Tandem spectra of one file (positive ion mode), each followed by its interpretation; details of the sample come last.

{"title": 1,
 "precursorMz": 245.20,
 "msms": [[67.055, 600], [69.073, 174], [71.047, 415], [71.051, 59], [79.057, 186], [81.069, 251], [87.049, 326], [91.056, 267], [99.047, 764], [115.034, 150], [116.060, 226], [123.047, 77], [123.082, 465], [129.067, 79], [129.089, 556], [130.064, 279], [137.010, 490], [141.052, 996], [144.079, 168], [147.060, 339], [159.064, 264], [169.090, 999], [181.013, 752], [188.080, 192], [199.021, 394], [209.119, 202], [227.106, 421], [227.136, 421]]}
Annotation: Likely inorganic or metal-containing ion. This scan alone may not settle the call. Estimated probability 0.78. Retention 6.3 min.

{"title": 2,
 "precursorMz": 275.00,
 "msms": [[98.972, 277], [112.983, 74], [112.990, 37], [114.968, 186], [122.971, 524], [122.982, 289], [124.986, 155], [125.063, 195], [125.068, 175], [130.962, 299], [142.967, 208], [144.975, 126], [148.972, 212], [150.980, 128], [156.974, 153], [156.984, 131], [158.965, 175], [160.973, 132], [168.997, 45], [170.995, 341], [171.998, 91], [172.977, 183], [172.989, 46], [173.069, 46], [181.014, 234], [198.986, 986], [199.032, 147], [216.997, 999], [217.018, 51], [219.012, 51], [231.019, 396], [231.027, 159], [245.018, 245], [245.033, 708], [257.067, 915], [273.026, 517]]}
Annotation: Likely inorganic or metal-containing ion. This scan alone may not settle the call. Estimated probability 0.78. Retention 6.3 min.

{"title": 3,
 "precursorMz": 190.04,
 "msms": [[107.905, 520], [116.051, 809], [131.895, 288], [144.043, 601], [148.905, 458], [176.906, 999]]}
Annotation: Likely inorganic or metal-containing ion. This scan alone may not settle the call. Estimated probability 0.78. Retention 6.3 min.

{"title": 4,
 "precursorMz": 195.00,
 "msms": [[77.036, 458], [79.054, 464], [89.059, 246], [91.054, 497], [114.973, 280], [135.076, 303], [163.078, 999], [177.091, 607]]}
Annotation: Formula: undetermined. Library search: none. Retention 6.3 min.

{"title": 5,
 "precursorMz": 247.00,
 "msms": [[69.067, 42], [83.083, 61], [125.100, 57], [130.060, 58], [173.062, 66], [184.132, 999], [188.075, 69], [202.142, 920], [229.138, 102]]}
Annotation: Likely inorganic or metal-containing ion. This scan alone may not settle the call. Estimated probability 0.78. Retention 6.3 min.

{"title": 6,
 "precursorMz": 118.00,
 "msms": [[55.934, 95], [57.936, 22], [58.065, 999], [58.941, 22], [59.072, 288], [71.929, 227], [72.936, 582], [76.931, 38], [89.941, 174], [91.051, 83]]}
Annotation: Likely inorganic or metal-containing ion. Estimated probability 0.80. Retention 6.3 min.

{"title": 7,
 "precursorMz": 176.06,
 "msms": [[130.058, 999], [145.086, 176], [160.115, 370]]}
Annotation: Likely inorganic or metal-containing ion. This scan alone may not settle the call. Estimated probability 0.78. Retention 6.3 min.

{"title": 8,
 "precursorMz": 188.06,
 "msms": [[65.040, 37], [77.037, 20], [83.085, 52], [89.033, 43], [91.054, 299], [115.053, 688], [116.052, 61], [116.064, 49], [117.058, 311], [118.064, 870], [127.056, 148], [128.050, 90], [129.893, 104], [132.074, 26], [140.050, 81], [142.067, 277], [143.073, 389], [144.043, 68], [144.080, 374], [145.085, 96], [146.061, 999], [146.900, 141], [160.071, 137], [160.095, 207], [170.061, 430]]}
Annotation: Likely inorganic or metal-containing ion. This scan alone may not settle the call. Estimated probability 0.78. Retention 6.3 min.

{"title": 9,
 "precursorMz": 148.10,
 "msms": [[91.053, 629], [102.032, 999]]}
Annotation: Likely inorganic or metal-containing ion. This scan alone may not settle the call. Estimated probability 0.75. Retention 6.3 min.

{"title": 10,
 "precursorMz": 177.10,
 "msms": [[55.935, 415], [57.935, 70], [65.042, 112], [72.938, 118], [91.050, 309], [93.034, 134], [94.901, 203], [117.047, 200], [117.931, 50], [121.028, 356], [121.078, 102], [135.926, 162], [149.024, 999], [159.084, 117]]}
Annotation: Likely inorganic or metal-containing ion. This scan alone may not settle the call. Estimated probability 0.78. Retention 6.3 min.

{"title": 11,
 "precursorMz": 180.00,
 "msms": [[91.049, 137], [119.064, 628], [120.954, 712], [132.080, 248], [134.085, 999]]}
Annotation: Likely inorganic or metal-containing ion. This scan alone may not settle the call. Estimated probability 0.78. Retention 6.3 min.

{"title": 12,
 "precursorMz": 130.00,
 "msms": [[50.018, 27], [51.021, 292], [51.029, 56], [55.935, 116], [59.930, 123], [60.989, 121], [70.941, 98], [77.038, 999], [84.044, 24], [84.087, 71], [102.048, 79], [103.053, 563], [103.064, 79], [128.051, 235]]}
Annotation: Likely inorganic or metal-containing ion. This scan alone may not settle the call. Estimated probability 0.78. Retention 6.3 min.

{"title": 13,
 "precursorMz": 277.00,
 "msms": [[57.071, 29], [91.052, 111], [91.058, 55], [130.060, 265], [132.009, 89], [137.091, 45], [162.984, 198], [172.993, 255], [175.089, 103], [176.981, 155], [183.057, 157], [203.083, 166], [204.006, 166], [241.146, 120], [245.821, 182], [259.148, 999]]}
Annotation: Likely inorganic or metal-containing ion. This scan alone may not settle the call. Estimated probability 0.78. Retention 6.3 min.

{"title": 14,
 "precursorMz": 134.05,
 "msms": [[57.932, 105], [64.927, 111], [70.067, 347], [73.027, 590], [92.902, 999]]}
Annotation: Likely inorganic or metal-containing ion. This scan alone may not settle the call. Estimated probability 0.78. Retention 6.3 min.

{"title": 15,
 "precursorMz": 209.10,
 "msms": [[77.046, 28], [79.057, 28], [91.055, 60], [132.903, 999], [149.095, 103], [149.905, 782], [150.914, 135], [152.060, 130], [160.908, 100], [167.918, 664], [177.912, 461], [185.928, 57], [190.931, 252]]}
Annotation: Likely inorganic or metal-containing ion. Estimated probability 0.80. Retention 6.3 min.

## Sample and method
Organism: Mus musculus
Instrument: ABI Sciex 5600 TripleTOF
Material: serum
Genotype: wild type
Treatment: none (chow diet)
Run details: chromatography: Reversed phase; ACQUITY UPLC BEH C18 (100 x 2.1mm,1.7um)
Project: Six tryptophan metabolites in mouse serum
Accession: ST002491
